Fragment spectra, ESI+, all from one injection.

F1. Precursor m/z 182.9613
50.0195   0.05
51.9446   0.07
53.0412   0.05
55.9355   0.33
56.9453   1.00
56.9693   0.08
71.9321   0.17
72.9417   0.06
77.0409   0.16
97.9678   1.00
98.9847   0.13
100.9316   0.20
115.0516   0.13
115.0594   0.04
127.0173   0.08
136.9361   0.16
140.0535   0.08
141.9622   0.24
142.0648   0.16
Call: Likely inorganic or metal-containing ion. Eluted at 9 s.

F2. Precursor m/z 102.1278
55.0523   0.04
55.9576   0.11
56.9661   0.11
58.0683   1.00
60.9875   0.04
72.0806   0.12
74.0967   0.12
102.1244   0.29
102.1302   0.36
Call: Tentative composition C6H16N+. The call may need more than this one scan. Much of the strong signal is not assigned to this ion. Eluted at 9 s.

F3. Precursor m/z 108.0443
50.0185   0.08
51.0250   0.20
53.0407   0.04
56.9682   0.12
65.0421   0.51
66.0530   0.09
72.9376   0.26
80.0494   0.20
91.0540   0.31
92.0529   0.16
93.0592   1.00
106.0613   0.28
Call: Tentative composition C6H6NO+. The call may need more than this one scan. Much of the strong signal is not assigned to this ion. Eluted at 10 s.

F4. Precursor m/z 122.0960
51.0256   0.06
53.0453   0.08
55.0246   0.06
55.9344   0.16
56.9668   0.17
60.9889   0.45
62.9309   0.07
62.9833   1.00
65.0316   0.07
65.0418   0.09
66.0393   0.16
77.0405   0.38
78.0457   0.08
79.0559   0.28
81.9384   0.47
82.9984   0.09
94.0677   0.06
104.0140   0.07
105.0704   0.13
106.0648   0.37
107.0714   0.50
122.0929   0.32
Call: C8H12N+; most likely C8H11N as [M+H]+. No structure assigned. Much of the strong signal is not assigned to this ion. Eluted at 10 s.

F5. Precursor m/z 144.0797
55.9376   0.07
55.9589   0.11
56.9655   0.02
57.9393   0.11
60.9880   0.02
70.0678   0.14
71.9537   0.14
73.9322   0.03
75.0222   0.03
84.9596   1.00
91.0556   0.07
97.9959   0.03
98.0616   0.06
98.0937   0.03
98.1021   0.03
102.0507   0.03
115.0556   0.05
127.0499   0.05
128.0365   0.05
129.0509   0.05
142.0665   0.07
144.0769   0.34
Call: Tentative composition C10H10N+. The call may need more than this one scan. Much of the strong signal is not assigned to this ion. Eluted at 10 s.

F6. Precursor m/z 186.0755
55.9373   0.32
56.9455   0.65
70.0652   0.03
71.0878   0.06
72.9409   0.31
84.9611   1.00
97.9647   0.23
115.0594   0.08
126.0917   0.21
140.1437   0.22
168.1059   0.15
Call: Tentative composition C8H12NO4+. Much of the strong signal is not assigned to this ion. Eluted at 10 s.

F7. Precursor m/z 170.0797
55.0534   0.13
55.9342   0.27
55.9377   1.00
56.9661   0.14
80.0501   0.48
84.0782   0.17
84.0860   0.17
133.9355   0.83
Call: Fragments with one fitting formula: 55.0534 C4H7+. No confident formula. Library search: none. Eluted at 11 s.

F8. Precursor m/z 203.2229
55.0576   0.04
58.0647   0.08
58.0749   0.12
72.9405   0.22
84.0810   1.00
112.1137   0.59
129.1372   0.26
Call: Likely Spermine, NCCCNCCCCNCCCN (C10H26N4, [M+H]+). Eluted at 68 s.

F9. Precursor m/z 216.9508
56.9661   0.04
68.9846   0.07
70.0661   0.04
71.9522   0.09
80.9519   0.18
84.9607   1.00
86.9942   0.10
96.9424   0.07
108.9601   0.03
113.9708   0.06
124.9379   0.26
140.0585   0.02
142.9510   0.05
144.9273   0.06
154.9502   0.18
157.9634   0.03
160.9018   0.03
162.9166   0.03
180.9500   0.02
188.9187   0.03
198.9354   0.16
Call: Likely inorganic or metal-containing ion. Eluted at 72 s.

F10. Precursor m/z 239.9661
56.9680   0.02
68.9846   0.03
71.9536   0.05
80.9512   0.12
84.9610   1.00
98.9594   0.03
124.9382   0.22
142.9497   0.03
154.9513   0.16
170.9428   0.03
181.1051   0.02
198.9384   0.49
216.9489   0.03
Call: Likely inorganic or metal-containing ion. Eluted at 72 s.

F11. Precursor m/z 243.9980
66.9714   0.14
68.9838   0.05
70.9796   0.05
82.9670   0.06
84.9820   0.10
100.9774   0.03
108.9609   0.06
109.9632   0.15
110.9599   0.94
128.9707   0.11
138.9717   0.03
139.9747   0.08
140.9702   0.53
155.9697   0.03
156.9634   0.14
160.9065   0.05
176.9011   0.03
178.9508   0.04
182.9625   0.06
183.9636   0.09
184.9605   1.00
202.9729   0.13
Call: Likely inorganic or metal-containing ion. Eluted at 72 s.

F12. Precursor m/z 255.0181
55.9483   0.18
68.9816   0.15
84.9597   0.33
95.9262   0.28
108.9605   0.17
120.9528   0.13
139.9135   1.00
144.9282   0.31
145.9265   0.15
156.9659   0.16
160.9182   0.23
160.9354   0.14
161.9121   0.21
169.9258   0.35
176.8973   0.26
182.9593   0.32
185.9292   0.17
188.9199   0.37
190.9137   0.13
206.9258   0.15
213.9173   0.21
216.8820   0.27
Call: Precursor loses C6H10O4 to 108.9605. No confident formula. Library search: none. Eluted at 73 s.

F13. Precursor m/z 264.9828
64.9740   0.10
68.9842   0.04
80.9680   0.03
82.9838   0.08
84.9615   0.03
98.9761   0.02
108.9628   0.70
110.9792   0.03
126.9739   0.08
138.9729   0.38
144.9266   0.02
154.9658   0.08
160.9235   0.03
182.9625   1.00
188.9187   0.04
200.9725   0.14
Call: Likely inorganic or metal-containing ion. Eluted at 73 s.

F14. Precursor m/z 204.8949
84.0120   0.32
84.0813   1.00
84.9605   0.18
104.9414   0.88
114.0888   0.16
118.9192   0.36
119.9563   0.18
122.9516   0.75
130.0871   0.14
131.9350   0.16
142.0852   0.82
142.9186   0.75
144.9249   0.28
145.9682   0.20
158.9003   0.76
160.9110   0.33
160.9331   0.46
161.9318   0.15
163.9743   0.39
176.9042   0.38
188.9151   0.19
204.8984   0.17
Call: No confident formula. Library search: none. Eluted at 74 s.

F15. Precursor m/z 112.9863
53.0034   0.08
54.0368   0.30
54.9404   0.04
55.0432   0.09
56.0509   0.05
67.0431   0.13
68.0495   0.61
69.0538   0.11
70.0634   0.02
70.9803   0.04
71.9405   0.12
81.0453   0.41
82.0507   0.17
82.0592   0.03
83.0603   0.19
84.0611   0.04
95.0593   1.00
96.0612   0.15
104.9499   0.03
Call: Tentative composition C4HO4+. Much of the strong signal is not assigned to this ion. Eluted at 75 s.

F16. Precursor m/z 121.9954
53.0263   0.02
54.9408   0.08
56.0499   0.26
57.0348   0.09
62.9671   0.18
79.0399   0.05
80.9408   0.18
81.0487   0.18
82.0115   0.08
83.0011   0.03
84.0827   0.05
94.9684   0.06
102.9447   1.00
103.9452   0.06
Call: No confident formula. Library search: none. Eluted at 75 s.

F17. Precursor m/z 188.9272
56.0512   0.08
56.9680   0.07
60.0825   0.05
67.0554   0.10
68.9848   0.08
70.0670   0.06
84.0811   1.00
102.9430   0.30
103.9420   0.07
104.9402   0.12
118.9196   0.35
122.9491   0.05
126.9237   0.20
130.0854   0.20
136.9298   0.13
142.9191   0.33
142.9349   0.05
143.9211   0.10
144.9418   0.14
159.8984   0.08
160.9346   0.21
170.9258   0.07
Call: No confident formula. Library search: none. Eluted at 75 s.

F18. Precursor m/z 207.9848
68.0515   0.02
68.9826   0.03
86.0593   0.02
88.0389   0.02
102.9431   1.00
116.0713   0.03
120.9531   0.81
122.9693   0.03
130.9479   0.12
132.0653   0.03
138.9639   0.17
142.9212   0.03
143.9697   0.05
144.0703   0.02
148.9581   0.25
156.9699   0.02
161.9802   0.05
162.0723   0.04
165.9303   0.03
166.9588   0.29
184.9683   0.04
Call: Likely inorganic or metal-containing ion. Eluted at 75 s.

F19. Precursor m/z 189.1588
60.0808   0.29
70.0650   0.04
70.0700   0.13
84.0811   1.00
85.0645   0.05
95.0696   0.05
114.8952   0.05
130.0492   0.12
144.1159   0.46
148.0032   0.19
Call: Composition C9H21N2O2+; not identified further. A better scan would help confirm this. Eluted at 77 s.
Peak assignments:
- 85.0645 C5H9O+
- 84.0811 C5H10N+
- 70.0650 C4H8N+
- 60.0808 C3H10N+

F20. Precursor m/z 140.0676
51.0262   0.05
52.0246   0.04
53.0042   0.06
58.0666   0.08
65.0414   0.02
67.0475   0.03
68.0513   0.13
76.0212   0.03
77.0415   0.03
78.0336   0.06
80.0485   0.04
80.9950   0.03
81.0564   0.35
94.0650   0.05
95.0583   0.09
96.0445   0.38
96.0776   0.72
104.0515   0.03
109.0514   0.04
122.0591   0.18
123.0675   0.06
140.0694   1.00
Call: Tentative composition C5H11NNaO2+. Eluted at 80 s.
Peak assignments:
- 140.0694 precursor
- 96.0776 C4H11NNa+ (loss of CO2)
- 80.0485 C5H6N+ (loss of H5NaO2)
Ranked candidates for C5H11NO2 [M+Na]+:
- 5-(hydroxymethyl)pyrrolidin-3-ol, OCC1CC(O)CN1 (0.13)
- none of these (0.87)

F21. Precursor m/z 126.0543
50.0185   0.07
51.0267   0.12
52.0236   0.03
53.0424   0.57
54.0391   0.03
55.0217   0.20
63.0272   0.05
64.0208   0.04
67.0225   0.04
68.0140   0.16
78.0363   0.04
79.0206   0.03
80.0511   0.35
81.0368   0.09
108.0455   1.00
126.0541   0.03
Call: Tentative composition C6H8NO2+. The call may need more than this one scan. Eluted at 81 s.

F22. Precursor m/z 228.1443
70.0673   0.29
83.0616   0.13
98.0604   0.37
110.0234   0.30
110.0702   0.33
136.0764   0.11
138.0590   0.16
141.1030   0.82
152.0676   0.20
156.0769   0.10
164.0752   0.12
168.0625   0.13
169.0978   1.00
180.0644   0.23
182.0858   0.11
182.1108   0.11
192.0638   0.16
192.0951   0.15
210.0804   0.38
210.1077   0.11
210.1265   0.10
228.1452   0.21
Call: C9H18N5O2+; most likely C9H17N5O2 as [M+H]+. No structure assigned. The call may need more than this one scan. Eluted at 81 s.
Peak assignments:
- 228.1452 precursor
- 169.0978 C8H13N2O2+ (loss of CH5N3)
- 156.0769 C6H10N3O2+ (loss of C3H8N2)
- 141.1030 C7H13N2O+ (loss of C2H5N3O)
- 110.0702 C5H8N3+
- 110.0234 C5H4NO2+
- 98.0604 C5H8NO+
Ranked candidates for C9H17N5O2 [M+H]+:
- CC1NC(=O)C(CCCNC(=N)N)NC1=O (in silico) (0.11)
- none of these (0.89)

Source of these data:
Source given for the study: vinegar
Mass spectrometer: Agilent 5977B,  TripleTOF5600
Material: commercial vinegar
Dataset: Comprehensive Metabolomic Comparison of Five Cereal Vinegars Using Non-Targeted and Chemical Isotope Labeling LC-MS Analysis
